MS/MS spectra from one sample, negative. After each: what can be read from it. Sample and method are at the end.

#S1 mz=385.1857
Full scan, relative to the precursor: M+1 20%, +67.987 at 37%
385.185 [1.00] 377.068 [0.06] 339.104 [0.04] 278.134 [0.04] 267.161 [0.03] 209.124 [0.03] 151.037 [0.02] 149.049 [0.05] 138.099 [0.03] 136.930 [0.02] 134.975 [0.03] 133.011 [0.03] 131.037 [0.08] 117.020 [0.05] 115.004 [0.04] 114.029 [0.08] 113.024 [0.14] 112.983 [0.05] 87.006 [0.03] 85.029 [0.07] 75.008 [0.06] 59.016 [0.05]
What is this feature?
Tentative composition C19H29O8-. A better scan would help confirm this. RT 3.6 min. CE 15.

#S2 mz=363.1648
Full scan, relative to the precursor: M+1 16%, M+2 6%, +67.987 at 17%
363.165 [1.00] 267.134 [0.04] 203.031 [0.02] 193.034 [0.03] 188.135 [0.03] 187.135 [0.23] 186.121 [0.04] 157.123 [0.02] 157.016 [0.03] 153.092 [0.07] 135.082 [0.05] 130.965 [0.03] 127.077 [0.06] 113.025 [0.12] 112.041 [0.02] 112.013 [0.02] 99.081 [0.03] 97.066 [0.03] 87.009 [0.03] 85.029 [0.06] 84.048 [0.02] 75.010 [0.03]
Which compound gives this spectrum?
Tentative composition C16H27O9-. RT 3.4 min. CE 15.
Peaks: 363.165: C16H27O9- precursor; 187.135: C10H19O3-; 157.123: C9H17O2-; 157.016: C6H5O5-; 153.092: C9H13O2-; 135.082: C9H11O-; 127.077: C7H11O2-; 113.025: C5H5O3-; 99.081: C6H11O-; 97.066: C6H9O-; 87.009: C3H3O3-; 85.029: C4H5O2-; 75.010: C2H3O3-

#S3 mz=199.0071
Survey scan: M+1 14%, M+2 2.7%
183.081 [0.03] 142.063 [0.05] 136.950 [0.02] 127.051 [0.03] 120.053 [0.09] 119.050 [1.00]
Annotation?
Tentative composition C8H7O4S-. This ion alone may not settle the call. RT 3.9 min. CE 15.
Peaks: 119.050: C8H7O- (loss of SO3)

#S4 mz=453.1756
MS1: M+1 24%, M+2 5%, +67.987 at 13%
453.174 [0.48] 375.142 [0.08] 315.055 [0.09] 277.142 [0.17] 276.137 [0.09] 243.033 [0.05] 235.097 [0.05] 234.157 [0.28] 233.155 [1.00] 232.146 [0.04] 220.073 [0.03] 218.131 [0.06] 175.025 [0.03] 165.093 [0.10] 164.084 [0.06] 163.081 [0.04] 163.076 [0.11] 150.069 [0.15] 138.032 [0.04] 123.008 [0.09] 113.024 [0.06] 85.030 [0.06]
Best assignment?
Likely alpha-CEHC glucuronide, Cc1c(C)c2c(c(C)c1OC1OC(C(=O)O)C(O)C(O)C1O)CCC(C)(CCC(=O)O)O2 or a close isomer (C22H30O10, [M-H]-). Likely class: Organooxygen compounds. RT 3.5 min. CE 15.
Structure candidates for C22H30O10 [M-H]-, most likely first: alpha-CEHC glucuronide, Cc1c(C)c2c(c(C)c1OC1OC(C(=O)O)C(O)C(O)C1O)CCC(C)(CCC(=O)O)O2: 0.27; not listed: 0.73
Peaks: 453.174: C22H29O10- precursor; 375.142: C20H23O7- (loss of C2H6O3); 235.097: C13H15O4-; 233.155: C15H21O2-; 165.093: C10H13O2-; 163.076: C10H11O2-; 113.024: C5H5O3-; 85.030: C4H5O2-

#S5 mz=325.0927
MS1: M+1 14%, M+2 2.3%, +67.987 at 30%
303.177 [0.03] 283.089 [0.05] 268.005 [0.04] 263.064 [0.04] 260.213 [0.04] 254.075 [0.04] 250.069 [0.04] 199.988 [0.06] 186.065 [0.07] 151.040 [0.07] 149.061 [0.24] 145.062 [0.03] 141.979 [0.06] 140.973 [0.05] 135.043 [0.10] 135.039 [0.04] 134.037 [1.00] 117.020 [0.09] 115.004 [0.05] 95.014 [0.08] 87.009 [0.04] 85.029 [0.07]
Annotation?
Tentative composition C15H17O8-. RT 3.8 min. CE 15.
Peaks: 151.040: C8H7O3-; 149.061: C9H9O2-; 117.020: C4H5O4-; 115.004: C4H3O4-; 95.014: C5H3O2-; 85.029: C4H5O2-

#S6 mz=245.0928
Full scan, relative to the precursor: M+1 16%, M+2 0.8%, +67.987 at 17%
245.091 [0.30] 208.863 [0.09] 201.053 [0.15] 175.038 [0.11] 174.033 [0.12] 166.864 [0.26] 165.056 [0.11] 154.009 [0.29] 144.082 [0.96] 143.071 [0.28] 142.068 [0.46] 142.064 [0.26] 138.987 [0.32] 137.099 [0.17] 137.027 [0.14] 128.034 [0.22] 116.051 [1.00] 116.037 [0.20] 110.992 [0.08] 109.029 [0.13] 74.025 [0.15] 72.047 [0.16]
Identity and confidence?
Likely formula C13H14N2O3 ([M-H]-, ion C13H13N2O3-). RT 3.9 min. CE 15.
Peaks: 245.091: C13H13N2O3- precursor; 165.056: C9H9O3- (loss of C4H4N2); 144.082: C10H10N-; 116.051: C8H6N-; 109.029: C6H5O2-; 74.025: C2H4NO2-; 72.047: C3H6NO-

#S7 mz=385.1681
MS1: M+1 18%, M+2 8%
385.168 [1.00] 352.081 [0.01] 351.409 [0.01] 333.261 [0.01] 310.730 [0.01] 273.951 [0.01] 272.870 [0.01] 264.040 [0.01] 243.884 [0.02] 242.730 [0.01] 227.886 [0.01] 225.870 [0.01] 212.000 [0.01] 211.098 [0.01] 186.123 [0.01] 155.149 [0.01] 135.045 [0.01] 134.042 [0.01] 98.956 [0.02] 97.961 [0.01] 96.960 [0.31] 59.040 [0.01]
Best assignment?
Likely formula C19H30O6S ([M-H]-, ion C19H29O6S-). Likely class: Steroids and steroid derivatives. A better scan would help confirm this. RT 3.8 min. CE 15.
Structure candidates for C19H30O6S [M-H]-, most likely first: CC12CCC(OS(=O)(=O)O)CC1=CCC1C2CCC2(C)C(O)C(O)CC12: 0.09; CC12CCC3C(CCC4C(O)C(OS(=O)(=O)O)CCC43C)C1CCC2=O: 0.07; 11-beta-Hydroxyandrosterone-3-sulfate, CC12CC(O)C3C(CCC4CC(OS(=O)(=O)O)CCC43C)C1CCC2=O: 0.07; CC12CCC(O)CC1=CC(O)C1C2CCC2(C)C(OS(=O)(=O)O)CCC12: 0.03; not listed: 0.74
Peaks: 385.168: C19H29O6S- precursor; 96.960: HO4S-

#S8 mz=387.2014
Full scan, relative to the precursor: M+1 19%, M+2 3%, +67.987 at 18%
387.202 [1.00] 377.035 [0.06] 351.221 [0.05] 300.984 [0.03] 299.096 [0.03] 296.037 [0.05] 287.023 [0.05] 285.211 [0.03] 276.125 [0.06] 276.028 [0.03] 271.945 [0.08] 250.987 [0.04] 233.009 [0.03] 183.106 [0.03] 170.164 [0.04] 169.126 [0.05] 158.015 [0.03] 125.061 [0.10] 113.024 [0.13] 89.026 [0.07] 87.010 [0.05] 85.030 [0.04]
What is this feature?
Tentative composition C19H31O8-. RT 3.6 min. CE 15.

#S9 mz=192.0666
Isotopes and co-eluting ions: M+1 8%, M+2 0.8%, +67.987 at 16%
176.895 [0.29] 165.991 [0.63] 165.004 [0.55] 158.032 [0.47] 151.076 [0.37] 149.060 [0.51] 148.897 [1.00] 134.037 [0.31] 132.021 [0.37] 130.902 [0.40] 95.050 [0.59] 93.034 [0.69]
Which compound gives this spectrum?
Tentative composition C10H10NO3-. A better scan would help confirm this. Much of the strong signal is not assigned to this ion. RT 3.4 min. CE 15.

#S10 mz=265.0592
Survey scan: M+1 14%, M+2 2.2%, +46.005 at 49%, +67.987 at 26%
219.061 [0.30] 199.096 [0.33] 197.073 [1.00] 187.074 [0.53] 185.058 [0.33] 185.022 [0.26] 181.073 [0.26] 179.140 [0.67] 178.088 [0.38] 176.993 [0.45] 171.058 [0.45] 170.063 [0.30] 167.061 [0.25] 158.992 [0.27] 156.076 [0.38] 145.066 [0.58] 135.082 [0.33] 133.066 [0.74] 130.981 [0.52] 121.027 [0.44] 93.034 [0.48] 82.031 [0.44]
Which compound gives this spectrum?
Composition C13H10N2NaO3-; not identified further. This ion alone may not settle the call. RT 3.8 min. CE 15.

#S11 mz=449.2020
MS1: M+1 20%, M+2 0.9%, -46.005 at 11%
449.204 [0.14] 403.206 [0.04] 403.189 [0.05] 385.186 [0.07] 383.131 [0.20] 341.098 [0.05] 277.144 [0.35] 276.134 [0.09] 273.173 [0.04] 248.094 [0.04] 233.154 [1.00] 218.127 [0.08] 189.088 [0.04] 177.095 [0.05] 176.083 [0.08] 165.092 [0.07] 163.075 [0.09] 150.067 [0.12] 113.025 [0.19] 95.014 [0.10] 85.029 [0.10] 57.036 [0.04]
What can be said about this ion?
Unknown. RT 3.5 min. CE 15.

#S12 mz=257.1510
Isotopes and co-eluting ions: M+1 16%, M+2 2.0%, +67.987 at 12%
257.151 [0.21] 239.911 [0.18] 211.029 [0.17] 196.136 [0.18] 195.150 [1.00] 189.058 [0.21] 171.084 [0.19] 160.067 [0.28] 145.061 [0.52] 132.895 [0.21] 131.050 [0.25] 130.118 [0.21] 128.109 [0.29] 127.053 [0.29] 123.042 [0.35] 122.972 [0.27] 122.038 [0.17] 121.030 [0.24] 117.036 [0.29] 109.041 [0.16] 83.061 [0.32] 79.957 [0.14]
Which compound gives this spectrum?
[M-H]- of C12H22N2O4; best candidate, uncertain: Gln-C7:0, CCCCCCC(=O)NC(CCC(N)=O)C(=O)O. Likely class: Carboxylic acids and derivatives. A better scan would help confirm this. RT 3.7 min. CE 15.
Structure candidates for C12H22N2O4 [M-H]-, most likely first: Gln-C7:0, CCCCCCC(=O)NC(CCC(N)=O)C(=O)O: 0.70; 4-methylhexanoylglutamine, CCC(C)CCC(=O)NC(CCC(N)=O)C(=O)O: 0.05; not listed: 0.25
Peaks: 257.151: C12H21N2O4- precursor; 196.136: C11H18NO2- (loss of CH3NO2); 195.150: C11H19N2O- (loss of CH2O3); 145.061: C5H9N2O3-; 131.050: C9H7O-; 128.109: C7H14NO-; 127.053: C5H7N2O2-; 123.042: C2H7N2O4-; 121.030: C7H5O2-; 109.041: C5H5N2O-; 83.061: C4H7N2-

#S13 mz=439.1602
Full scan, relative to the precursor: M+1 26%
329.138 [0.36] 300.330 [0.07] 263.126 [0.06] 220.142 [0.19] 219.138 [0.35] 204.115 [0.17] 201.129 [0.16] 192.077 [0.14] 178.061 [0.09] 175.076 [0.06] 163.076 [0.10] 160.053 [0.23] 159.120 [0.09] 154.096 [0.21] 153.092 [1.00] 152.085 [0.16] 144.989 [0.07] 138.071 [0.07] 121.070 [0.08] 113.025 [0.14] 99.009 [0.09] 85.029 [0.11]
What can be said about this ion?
Likely formula C21H28O10 ([M-H]-, ion C21H27O10-). RT 3.4 min. CE 15.
Structure candidates for C21H28O10 [M-H]-, most likely first: CC(C=CC1(O)C(C)=CC(=O)CC1(C)C)=CC(=O)OC1OC(C(=O)O)C(O)C(O)C1O (in silico): 0.15; not listed: 0.85
Peaks: 329.138: C19H21O5-; 219.138: C14H19O2-; 201.129: C14H17O-; 175.076: C11H11O2-; 163.076: C10H11O2-; 153.092: C9H13O2-; 113.025: C5H5O3-; 99.009: C4H3O3-; 85.029: C4H5O2-

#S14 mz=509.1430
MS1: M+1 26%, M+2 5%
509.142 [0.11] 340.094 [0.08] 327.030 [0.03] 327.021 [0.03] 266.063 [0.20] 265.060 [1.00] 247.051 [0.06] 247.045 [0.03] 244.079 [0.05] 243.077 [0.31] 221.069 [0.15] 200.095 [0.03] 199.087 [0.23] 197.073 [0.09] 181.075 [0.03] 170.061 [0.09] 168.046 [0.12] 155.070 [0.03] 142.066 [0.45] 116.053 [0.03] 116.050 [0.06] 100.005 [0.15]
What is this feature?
Candidate ion formulas, none certain: C22H25N2O12- 0.15. RT 3.8 min. CE 15.

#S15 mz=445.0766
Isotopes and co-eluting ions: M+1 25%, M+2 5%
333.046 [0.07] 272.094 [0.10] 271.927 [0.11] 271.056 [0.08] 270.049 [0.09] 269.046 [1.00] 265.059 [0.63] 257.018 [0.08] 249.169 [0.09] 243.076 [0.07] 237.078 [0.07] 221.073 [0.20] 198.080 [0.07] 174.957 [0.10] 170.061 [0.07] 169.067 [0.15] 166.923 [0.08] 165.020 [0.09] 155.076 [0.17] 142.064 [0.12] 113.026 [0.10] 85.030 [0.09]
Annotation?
Likely formula C21H18O11 ([M-H]-, ion C21H17O11-). RT 3.7 min. CE 15.

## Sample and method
Acquired on: Waters SYNAPT G2-S
